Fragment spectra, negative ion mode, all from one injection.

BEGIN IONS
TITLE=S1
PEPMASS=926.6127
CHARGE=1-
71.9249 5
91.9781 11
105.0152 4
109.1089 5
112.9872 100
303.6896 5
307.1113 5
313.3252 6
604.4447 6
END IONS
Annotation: Ion formula C48H90NNaO12P-; adduct and structure open. Another ion of the same compound would help confirm this. Observed at 13.3 min. Energy setting: 27.5.

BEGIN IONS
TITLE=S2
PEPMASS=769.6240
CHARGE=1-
78.9596 29 O3P-
91.9720 15
91.9780 21
102.1186 8
168.0442 100 C4H11NO4P-
351.4128 9
539.0128 10
712.6213 10
769.6221 83 C44H86N2O6P- (precursor)
END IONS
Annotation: Tentatively the lipid SM 39:2;O2 (C44H87N2O6P, [M-H]-). Confidence 0.61. Observed at 12.7 min. Energy setting: 27.5.

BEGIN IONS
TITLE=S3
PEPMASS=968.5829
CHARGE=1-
91.9733 8
106.9922 1
112.9871 100 C2F3O2-
207.9490 2
255.7339 2
281.2479 3
386.2016 2
524.2259 2
624.0245 2
642.7062 2
655.3611 2
884.1861 2
END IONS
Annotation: Tentative composition C49H86F3NO12P-. Another ion of the same compound would help confirm this. Confidence 0.56. Observed at 13.1 min. Energy setting: 27.5.

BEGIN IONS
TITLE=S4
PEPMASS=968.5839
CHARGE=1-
77.0341 8
91.9752 43
112.9871 100 C2F3O2-
128.9277 7
427.2827 8
430.1715 9
END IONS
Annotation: Tentative composition C49H86F3NO12P-. Another ion of the same compound would help confirm this. Confidence 0.69. Observed at 12.7 min. Energy setting: 27.5.

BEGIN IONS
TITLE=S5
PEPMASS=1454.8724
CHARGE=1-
114.8677 17
158.0473 26 C6H8NO4-
306.0837 100 C11H16NO9-
477.7904 19
568.4134 19
663.8759 21
1147.7902 26
1454.8754 93 C71H128N3O27- (precursor)
END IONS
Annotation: [M-H]- of C71H129N3O27; a weak lead is CCCCCCCCCCCCCC=CC(O)C(COC1OC(CO)C(OC2OC(CO)C(OC3OC(CO)C(O)C(O)C3NC(C)=O)C(OC3(C(=O)O)CC(O)C(NC(=O)CO)C(C(O)C(O)CO)O3)C2O)C(O)C1O)NC(=O)CCCCCCCCCCCCCCCCCCCCC or something close to it. Likely class: Sphingolipids. A better scan would help confirm this. Confidence 0.51. Observed at 13.0 min. Energy setting: 27.5.
Candidates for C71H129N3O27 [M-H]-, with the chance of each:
CCCCCCCCCCCCCC=CC(O)C(COC1OC(CO)C(OC2OC(CO)C(OC3OC(CO)C(O)C(O)C3NC(C)=O)C(OC3(C(=O)O)CC(O)C(NC(=O)CO)C(C(O)C(O)CO)O3)C2O)C(O)C1O)NC(=O)CCCCCCCCCCCCCCCCCCCCC: 0.12
other: 0.88

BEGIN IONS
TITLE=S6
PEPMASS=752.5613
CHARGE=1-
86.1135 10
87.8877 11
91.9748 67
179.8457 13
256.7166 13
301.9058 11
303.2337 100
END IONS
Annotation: Tentative composition C43H79NO7P-. Observed at 13.2 min. Energy setting: 27.5.

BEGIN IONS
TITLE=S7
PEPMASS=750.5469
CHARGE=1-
56.0814 9
63.8926 9
64.9241 9
69.0892 10
91.9728 20
91.9785 19
170.0491 11
216.1170 12
251.0756 11
266.1310 12
272.3383 12
303.2323 100 C20H31O2-
464.3133 20 C23H47NO6P-
END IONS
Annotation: C43H77NO7P-; most likely C43H78NO7P as [M-H]-. No structure assigned. Likely class: Glycerophospholipids. Confidence 0.77. Observed at 12.8 min. Energy setting: 27.5.

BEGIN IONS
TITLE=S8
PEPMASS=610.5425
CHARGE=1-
52.0195 21 C3H2N-
55.0618 20
91.9766 100
234.9737 27
273.0177 26
319.3591 25
564.5411 43 C36H70NO3- (loss of CH2O2)
END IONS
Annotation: Tentative composition C37H72NO5-. Likely class: Sphingolipids. Confidence 0.82. Observed at 12.8 min. Energy setting: 27.5.

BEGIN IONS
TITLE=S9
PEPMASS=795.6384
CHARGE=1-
69.9685 2
78.9593 39 O3P-
91.9723 5
91.9783 5
168.0442 100 C4H11NO4P-
332.2665 3
441.3601 3
447.1117 3
505.4582 3
645.1586 3
795.6392 100 C46H88N2O6P- (precursor)
END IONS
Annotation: Likely the lipid SM 41:3;O2 (C46H89N2O6P, [M-H]-). Confidence 0.83. Observed at 13.0 min. Energy setting: 27.5.

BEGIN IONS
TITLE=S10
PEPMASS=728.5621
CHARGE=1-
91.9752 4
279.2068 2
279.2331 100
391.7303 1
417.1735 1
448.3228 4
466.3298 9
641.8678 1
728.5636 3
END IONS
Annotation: Ranked ion formulas (unconfirmed): C41H79NO7P-, score 0.71. Top candidate: [M-H]- of C41H80NO7P. If C41H79NO7P-: main product ions: 466.3298 C23H49NO6P-, 448.3228 C23H47NO5P-, 279.2331 C18H31O2-. Observed at 13.3 min. Energy setting: 27.5.

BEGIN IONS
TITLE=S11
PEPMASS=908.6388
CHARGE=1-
91.9775 82
103.8549 19
141.0693 24 C4H14O3P-
234.2974 26
248.9613 20
283.2635 76 C18H35O2-
303.2330 81 C20H31O2-
337.3129 43 C22H41O2-
357.2807 100 C24H37O2-
875.5212 23
END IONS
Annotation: Likely the lipid PC 42:5 (C50H90NO8P, [M+HCOO]-). Confidence 0.77. Observed at 13.1 min. Energy setting: 27.5.

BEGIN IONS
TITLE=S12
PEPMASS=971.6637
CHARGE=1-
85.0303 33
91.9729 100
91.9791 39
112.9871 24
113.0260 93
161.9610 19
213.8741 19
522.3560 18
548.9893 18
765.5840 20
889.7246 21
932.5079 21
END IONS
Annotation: Fragments with one fitting formula: 113.0260 C5H5O3-, 85.0303 C4H5O2-. Observed at 13.0 min. Energy setting: 27.5.

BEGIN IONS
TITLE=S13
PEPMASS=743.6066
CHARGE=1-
78.9594 19 O3P-
84.9666 15
88.0776 18 C4H10NO-
91.9729 55
124.0096 19
163.9039 17
168.0440 95 C4H11NO4P-
222.7793 16
331.3501 18
385.3713 23
490.4999 19 C33H64NO-
743.6086 100 C42H84N2O6P- (precursor)
END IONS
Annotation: Likely the lipid SM 37:1;O2 (C42H85N2O6P, [M-H]-). Confidence 0.76. Observed at 12.9 min. Energy setting: 27.5.

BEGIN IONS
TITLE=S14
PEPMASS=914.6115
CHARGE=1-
71.0823 13
87.0017 13
91.9776 42
127.0026 100 C3H4NaO4-
END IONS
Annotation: Tentative composition C47H90NNaO12P-. Another ion of the same compound would help confirm this. Confidence 0.88. Observed at 12.9 min. Energy setting: 27.5.

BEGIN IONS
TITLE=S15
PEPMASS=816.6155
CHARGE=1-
91.9765 15
102.0626 3
135.0325 4
154.9721 3
279.2331 100 C18H31O2-
281.2495 6 C18H33O2-
409.0343 4
410.3644 4 C25H48NO3-
494.3623 4
623.7113 3
756.5961 6 C43H83NO7P- (loss of C2H4O2)
END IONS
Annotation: C45H87NO9P-; most likely C44H86NO7P as [M+HCOO]-. No structure assigned. Likely class: Glycerophospholipids. Confidence 0.95. Observed at 12.7 min. Energy setting: 27.5.

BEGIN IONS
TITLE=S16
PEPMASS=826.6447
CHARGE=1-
59.0138 66 C2H3O2-
71.0139 48 C3H3O2-
89.0252 98 C3H5O3-
91.9745 100
101.0255 58 C4H5O3-
113.0255 36 C5H5O3-
119.0367 54
150.0846 24
254.7160 30
298.0527 26
618.5826 100 C40H76NO3-
663.0205 32
END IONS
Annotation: Tentative composition C47H88NO10-. Another ion of the same compound would help confirm this. Confidence 0.66. Observed at 13.3 min. Energy setting: 27.5.

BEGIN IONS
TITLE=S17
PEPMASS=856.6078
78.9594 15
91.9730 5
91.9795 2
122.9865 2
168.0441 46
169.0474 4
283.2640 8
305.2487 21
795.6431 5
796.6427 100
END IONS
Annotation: Tentative composition C47H87NO10P-. Much of the strong signal is not assigned to this ion. The spectrum may be mixed. Observed at 12.9 min. Energy setting: 27.5.

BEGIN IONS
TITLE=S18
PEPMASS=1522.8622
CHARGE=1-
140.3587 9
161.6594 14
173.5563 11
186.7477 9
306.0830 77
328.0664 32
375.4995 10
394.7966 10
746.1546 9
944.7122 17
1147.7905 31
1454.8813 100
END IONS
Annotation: [M-H+HCOONa]- of C71H129N3O27; a weak lead is CCCCCCCCCCCCCC=CC(O)C(COC1OC(CO)C(OC2OC(CO)C(OC3OC(CO)C(O)C(O)C3NC(C)=O)C(OC3(C(=O)O)CC(O)C(NC(=O)CO)C(C(O)C(O)CO)O3)C2O)C(O)C1O)NC(=O)CCCCCCCCCCCCCCCCCCCCC or something close to it. Likely class: Sphingolipids. Another ion of the same compound would help confirm this. Confidence 0.51. Observed at 12.8 min. Energy setting: 27.5.

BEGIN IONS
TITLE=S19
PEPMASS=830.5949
66.9813 2
78.9594 16 O3P-
91.9760 10
100.0397 2
104.8466 2
168.0441 56 C4H11NO4P-
169.0475 8
169.1593 2
279.2328 36 C18H31O2-
281.2497 3
283.2639 11 C18H35O2-
770.6275 100
770.7698 3
END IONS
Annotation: Ion formula C45H85NO10P-; adduct and structure open. Likely class: Glycerophospholipids. Confidence 0.98. The spectrum may be mixed. Observed at 13.3 min. Energy setting: 27.5.

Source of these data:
Mass spectrometer: Thermo Q Exactive Orbitrap
Study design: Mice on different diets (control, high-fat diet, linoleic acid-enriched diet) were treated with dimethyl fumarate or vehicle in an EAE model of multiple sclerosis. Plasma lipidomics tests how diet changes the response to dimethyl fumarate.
Run type: pooled QC
This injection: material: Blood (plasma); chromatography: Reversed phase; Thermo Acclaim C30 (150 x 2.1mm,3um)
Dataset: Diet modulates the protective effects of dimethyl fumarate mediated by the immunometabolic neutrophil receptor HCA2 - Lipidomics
